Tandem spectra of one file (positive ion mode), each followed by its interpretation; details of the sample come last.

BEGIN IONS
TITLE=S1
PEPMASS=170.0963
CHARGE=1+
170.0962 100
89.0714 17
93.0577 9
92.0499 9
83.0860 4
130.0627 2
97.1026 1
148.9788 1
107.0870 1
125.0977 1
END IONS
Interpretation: Ion formula C12H12N+; adduct and structure open. tR 301 s.

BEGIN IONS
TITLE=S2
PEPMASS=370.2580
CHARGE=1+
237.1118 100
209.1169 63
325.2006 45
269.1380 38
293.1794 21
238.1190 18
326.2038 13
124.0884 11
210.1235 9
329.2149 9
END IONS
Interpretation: Ion formula probably C20H36NO5+. Another ion of the same compound would help confirm this. (p = 0.80). tR 308 s.
Fragment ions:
- 209.1169 C12H17O3+ (C8H19NO2 lost)
- 269.1380 C14H21O5+ (C6H15N lost)
- 325.2006 C18H29O5+ (C2H7N lost)

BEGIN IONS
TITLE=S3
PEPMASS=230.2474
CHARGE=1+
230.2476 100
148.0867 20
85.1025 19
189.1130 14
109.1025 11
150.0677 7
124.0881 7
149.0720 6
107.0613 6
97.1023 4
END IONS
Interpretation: Ion formula probably C14H32NO+. tR 317 s.

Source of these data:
Instrument: Orbitrap (Q-Exactive)
Study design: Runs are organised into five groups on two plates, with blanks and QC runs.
Sample metadata: run type: blank
Repository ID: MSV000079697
